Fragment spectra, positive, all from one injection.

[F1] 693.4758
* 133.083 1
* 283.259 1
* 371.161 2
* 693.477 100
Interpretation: Composition C34H70NaO12+; not identified further. Another ion of the same compound would help confirm this. Elutes at 8.5 min.

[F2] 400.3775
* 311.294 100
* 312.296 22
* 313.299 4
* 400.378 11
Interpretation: [M]+ of C24H50NO3; a weak lead is 2-hydroxyethyl-dimethyl-(2-octadecanoyloxyethyl)azanium, CCCCCCCCCCCCCCCCCC(=O)OCC[N+](C)(C)CCO or something close to it. Estimated probability 0.59. Elutes at 8.6 min.
Peak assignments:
  m/z 311.294 C20H39O2+ (loss of C4H11NO)
  m/z 400.378 precursor
Candidates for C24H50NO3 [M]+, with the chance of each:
  2-hydroxyethyl-dimethyl-(2-octadecanoyloxyethyl)azanium, CCCCCCCCCCCCCCCCCC(=O)OCC[N+](C)(C)CCO 0.59
  none of these 0.41

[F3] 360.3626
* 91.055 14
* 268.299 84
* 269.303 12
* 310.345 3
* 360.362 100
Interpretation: Likely Cetalkonium, CCCCCCCCCCCCCCCC[N+](C)(C)Cc1ccccc1 or a close isomer (C25H46N, [M]+). Estimated probability 0.83. Elutes at 8.6 min.
Peak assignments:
  m/z 91.055 C7H7+
  m/z 268.299 C18H38N+ (loss of C7H8)
  m/z 360.362 precursor
Candidates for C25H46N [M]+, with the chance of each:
  Cetalkonium, CCCCCCCCCCCCCCCC[N+](C)(C)Cc1ccccc1 0.83
  none of these 0.17

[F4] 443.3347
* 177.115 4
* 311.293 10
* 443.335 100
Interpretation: C23H48NaO6+; most likely C23H48O6 as [M+Na]+. No structure assigned. Likely class: Organooxygen compounds. Another ion of the same compound would help confirm this. Estimated probability 0.76. Elutes at 8.8 min.
Peak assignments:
  m/z 311.293 C20H39O2+ (loss of C3H9NaO4)
  m/z 443.335 precursor

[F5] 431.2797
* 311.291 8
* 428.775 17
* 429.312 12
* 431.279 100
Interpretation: Composition C26H39O5+; not identified further. This scan alone may not settle the call. Elutes at 8.8 min.

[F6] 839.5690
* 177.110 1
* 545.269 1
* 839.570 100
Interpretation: Ion formula probably C41H84NaO15+. This scan alone may not settle the call. Elutes at 8.8 min.

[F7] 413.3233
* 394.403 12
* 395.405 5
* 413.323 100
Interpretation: Composition C22H46NaO5+; not identified further. Another ion of the same compound would help confirm this. Elutes at 9.6 min.

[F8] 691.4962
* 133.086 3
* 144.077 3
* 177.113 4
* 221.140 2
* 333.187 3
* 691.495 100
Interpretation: C35H72NaO11+; most likely C35H72O11 as [M+Na]+. No structure assigned. Estimated probability 0.77. Elutes at 9.8 min.
Peak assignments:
  m/z 133.086 C6H13O3+
  m/z 177.113 C8H17O4+
  m/z 221.140 C10H21O5+
  m/z 691.495 precursor
Candidates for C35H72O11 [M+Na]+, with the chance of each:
  CCCCCCCCCCCCCCCOCCOCCOCCOCCOCCOCCOCCOCCOCCOCCO 0.45
  CCCCCCCCCCCCCOCCOCCOCCOCCOCCOCCOCCOCCOCCOCCOCC 0.09
  CCCCCCCCCCCCOCC(C)OCC(C)OCC(C)OCCOCCOCCOCCOCCOCCOCCO 0.05
  none of these 0.41

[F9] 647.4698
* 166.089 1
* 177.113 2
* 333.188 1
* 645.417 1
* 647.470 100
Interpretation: C33H68NaO10+; most likely C33H68O10 as [M+Na]+. No structure assigned. This scan alone may not settle the call. Estimated probability 0.72. Elutes at 9.9 min.
Peak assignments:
  m/z 177.113 C8H17O4+
  m/z 647.470 precursor
Candidates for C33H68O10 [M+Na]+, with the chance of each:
  CCCCCCCCCCCCCCCOCCOCCOCCOCCOCCOCCOCCOCCOCCO 0.17
  CCCCCCCCCCCCOCC(C)OCC(C)OCC(C)OCCOCCOCCOCCOCCOCCO 0.07
  CCCCCCCCCCCCCOCCOCCOCCOCCOCCOCCOCCOCCOCCOCC 0.06
  none of these 0.70

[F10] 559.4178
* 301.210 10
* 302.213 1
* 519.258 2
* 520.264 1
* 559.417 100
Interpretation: Ion formula probably C29H60NaO8+. Likely class: Organooxygen compounds. This scan alone may not settle the call. Estimated probability 0.72. Elutes at 10.0 min.
Candidates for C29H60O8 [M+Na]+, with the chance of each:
  CCCCCCCCCCCCCOCCOCCOCCOCCOCCOCCOCCOCC 0.23
  CCCCCCCCCCCCCCCOCCOCCOCCOCCOCCOCCOCCO 0.09
  none of these 0.68

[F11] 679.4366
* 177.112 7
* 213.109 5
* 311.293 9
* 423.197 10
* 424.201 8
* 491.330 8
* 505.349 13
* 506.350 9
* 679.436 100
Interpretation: Ion formula probably C36H64NaO10+. Elutes at 10.7 min.
Peak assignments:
  m/z 213.109 C9H18NaO4+
  m/z 311.293 C20H39O2+
  m/z 423.197 C20H32NaO8+
  m/z 491.330 C27H48NaO6+ (loss of C9H16O4)
  m/z 679.436 precursor

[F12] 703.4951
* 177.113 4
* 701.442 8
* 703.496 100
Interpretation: Ion formula probably C36H72NaO11+. Another ion of the same compound would help confirm this. Elutes at 10.7 min.

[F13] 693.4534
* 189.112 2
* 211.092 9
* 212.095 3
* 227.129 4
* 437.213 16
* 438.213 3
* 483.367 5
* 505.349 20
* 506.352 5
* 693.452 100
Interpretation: Ion formula probably C37H66NaO10+. Elutes at 10.9 min.
Peak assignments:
  m/z 189.112 C9H17O4+
  m/z 211.092 C9H16NaO4+
  m/z 227.129 C12H19O4+
  m/z 437.213 C21H34NaO8+
  m/z 693.452 precursor

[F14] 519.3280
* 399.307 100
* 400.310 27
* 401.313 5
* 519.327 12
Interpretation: C28H48NaO7+; most likely C28H48O7 as [M+Na]+. No structure assigned. Estimated probability 0.70. Elutes at 11.0 min.
Candidates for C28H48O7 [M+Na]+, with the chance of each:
  CCCCCCCCCCCCCOCCOCCOCCOCCOC(=O)c1ccccc1O (in silico) 0.12
  none of these 0.88

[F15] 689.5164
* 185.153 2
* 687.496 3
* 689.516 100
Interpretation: Ion formula probably C38H74O8P+. This scan alone may not settle the call. Elutes at 11.3 min.

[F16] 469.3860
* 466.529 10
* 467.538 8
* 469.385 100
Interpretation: Composition C26H54NaO5+; not identified further. Another ion of the same compound would help confirm this. Elutes at 11.4 min.

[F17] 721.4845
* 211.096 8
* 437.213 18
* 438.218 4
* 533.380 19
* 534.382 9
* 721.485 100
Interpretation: Ion formula probably C39H70NaO10+. Elutes at 11.5 min.
Peak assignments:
  m/z 437.213 C21H34NaO8+
  m/z 721.485 precursor

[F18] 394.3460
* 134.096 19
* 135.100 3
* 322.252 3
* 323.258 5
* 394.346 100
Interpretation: [M+H]+ of C28H43N, probably DODPA, CC(C)(C)CC(C)(C)c1ccc(Nc2ccc(C(C)(C)CC(C)(C)C)cc2)cc1. Likely class: Benzene and substituted derivatives. Estimated probability 0.71. Elutes at 11.9 min.
Peak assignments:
  m/z 134.096 C9H12N+
  m/z 322.252 C23H32N+ (*C(C)(C)c1ccc(Nc2ccc(C(C)(C)CC(C)(C)C)cc2)cc1)
  m/z 394.346 precursor
Candidates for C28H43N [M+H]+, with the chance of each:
  DODPA, CC(C)(C)CC(C)(C)c1ccc(Nc2ccc(C(C)(C)CC(C)(C)C)cc2)cc1 0.71
  CCCCCC(C)(C)c1ccc(Nc2ccc(C(C)(C)CCCCC)cc2)cc1 0.12
  CCC(C)(C)C(C)(C)c1ccc(Nc2ccc(C(C)(C)C(C)(C)CC)cc2)cc1 0.04
  none of these 0.13

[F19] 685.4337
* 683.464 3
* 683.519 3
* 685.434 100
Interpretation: Composition C42H63NaO4P+; not identified further. Another ion of the same compound would help confirm this. Elutes at 13.5 min.

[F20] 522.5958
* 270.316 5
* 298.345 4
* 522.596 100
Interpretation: Composition C36H76N+; not identified further. Likely class: Organonitrogen compounds. Estimated probability 1.00. Elutes at 13.6 min.
Peak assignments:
  m/z 270.316 C18H40N+
  m/z 298.345 C20H44N+
  m/z 522.596 precursor

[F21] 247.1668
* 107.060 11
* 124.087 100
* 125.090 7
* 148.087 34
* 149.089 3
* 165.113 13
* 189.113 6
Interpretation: Ion formula probably C12H19N6+. Estimated probability 0.74. Elutes at 14.2 min.
Peak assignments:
  m/z 107.060 C6H7N2+ (loss of C6H12N4)
  m/z 124.087 C6H10N3+ (loss of C6H9N3)
  m/z 148.087 C8H10N3+ (loss of C4H9N3)
  m/z 165.113 C8H13N4+ (loss of C4H6N2)
  m/z 189.113 C10H13N4+ (loss of C2H6N2)

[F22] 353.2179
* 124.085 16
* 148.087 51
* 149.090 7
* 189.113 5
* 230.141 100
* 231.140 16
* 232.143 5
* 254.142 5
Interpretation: Formula candidates: C17H29N4O4+ (score 0.18, explains 100%). Elutes at 14.3 min.

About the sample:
Organism listed for the study: Homo sapiens
Instrument: maXis
Sample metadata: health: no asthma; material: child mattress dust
Title: Mattress Dust
Accession: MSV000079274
